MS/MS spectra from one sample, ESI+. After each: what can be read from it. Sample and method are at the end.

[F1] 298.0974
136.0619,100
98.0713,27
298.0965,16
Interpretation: Tentatively 5'-methylthioadenosine, CSCC1OC(n2cnc3c(N)ncnc32)C(O)C1O or a related isomer (C11H15N5O3S, [M+H]+). Confidence 0.52. It comes off at 138 s.
Peak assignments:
- m/z 98.0713 C4H8N3+
- m/z 136.0619 C5H6N5+
- m/z 298.0965 C11H16N5O3S+ (precursor)
Chance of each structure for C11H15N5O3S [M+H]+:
- 5'-methylthioadenosine, CSCC1OC(n2cnc3c(N)ncnc32)C(O)C1O (0.36)
- CSC1C(CO)OC(n2cnc3c(N)ncnc32)C1O (0.05)
- none of these (0.59)

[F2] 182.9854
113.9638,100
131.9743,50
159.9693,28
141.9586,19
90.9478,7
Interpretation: Reads as inorganic or metal-containing ion. Confidence 0.80. It comes off at 92 s.

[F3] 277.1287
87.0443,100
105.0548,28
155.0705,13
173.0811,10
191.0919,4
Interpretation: Tentatively 3R-[3R-(3R-Hydroxybutyryloxy)-butyryloxy)buteric acid, CC(O)CC(=O)OC(C)CC(=O)OC(C)CC(=O)O or a related isomer (C12H20O7, [M+H]+). Confidence 0.52. It comes off at 257 s.
Peak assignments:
- m/z 87.0443 C4H7O2+
- m/z 105.0548 C4H9O3+
- m/z 155.0705 C8H11O3+
- m/z 173.0811 C8H13O4+
- m/z 191.0919 C8H15O5+
Chance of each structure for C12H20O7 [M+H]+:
- 3R-[3R-(3R-Hydroxybutyryloxy)-butyryloxy)buteric acid, CC(O)CC(=O)OC(C)CC(=O)OC(C)CC(=O)O (0.33)
- none of these (0.67)

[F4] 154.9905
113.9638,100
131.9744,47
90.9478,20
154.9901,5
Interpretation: Reads as iron adduct ion (FeC4H7N2O+). Confidence 0.92. It comes off at 227 s.

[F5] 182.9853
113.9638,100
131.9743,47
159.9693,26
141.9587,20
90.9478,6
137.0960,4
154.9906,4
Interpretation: Reads as inorganic or metal-containing ion. Confidence 0.80. It comes off at 196 s.

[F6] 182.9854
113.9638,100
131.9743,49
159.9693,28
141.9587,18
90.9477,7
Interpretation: Reads as inorganic or metal-containing ion. Confidence 0.80. It comes off at 130 s.

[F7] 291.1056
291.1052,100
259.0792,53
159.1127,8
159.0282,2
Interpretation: Best ion formula, uncertain: C10H20NaO8+. Confidence 0.81. It comes off at 25 s.
Peak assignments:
- m/z 159.0282 C6H7O5+
- m/z 259.0792 C9H16NaO7+
- m/z 291.1052 C10H20NaO8+ (precursor)

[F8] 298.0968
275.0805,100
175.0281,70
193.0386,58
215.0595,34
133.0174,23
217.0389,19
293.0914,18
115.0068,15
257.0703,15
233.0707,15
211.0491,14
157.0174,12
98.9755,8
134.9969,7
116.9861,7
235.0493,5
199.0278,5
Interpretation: Reads as metal adduct ion. Confidence 0.86. It comes off at 261 s.

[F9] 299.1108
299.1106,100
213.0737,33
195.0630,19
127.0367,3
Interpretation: Tentatively 3R-[3R-(3R-Hydroxybutyryloxy)-butyryloxy)buteric acid, CC(O)CC(=O)OC(C)CC(=O)OC(C)CC(=O)O or a related isomer (C12H20O7, [M+Na]+). Confidence 0.52. It comes off at 257 s.
Peak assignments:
- m/z 127.0367 C4H8NaO3+
- m/z 195.0630 C8H12NaO4+
- m/z 213.0737 C8H14NaO5+
- m/z 299.1106 C12H20NaO7+ (precursor)
Chance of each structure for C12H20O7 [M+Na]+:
- 3R-[3R-(3R-Hydroxybutyryloxy)-butyryloxy)buteric acid, CC(O)CC(=O)OC(C)CC(=O)OC(C)CC(=O)O (0.41)
- none of these (0.59)

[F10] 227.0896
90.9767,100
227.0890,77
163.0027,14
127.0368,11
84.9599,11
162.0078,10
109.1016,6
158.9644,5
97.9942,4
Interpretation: The ion is C9H16NaO5+. This ion alone may not settle the call. Some main peaks are unassigned, so the spectrum may be mixed. It comes off at 220 s.

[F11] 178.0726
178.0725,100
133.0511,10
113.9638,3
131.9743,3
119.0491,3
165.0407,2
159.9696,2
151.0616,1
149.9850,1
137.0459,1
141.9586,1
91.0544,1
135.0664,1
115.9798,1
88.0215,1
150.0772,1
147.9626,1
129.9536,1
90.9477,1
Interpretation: Best ion formula, uncertain: C7H8N5O+. It comes off at 37 s.

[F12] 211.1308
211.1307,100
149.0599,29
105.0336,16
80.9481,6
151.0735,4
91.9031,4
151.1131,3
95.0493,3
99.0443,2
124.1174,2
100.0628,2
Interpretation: The ion is C10H20NaO3+. This ion alone may not settle the call. It comes off at 193 s.

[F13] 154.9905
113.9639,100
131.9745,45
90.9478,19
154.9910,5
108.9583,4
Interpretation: Reads as inorganic or metal-containing ion. Confidence 0.80. It comes off at 249 s.

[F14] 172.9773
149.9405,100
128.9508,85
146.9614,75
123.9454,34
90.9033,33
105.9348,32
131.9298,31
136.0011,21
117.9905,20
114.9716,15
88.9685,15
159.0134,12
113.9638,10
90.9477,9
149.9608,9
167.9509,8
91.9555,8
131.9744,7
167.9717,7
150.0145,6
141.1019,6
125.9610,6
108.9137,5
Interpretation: Reads as inorganic or metal-containing ion. Confidence 0.80. It comes off at 21 s.

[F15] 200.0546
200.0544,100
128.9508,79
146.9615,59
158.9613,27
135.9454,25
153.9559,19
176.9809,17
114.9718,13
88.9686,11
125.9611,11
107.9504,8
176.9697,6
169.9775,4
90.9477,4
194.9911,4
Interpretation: Reads as inorganic or metal-containing ion. Confidence 0.80. It comes off at 41 s.

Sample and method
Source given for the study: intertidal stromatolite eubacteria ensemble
Acquired on: Q Exactive
Study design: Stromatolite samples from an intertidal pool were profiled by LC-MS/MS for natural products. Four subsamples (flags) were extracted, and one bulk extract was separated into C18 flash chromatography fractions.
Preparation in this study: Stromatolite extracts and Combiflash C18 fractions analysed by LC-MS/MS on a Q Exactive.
This injection: flag: 10; setting: intertidal pool; material: stromatolite
Title: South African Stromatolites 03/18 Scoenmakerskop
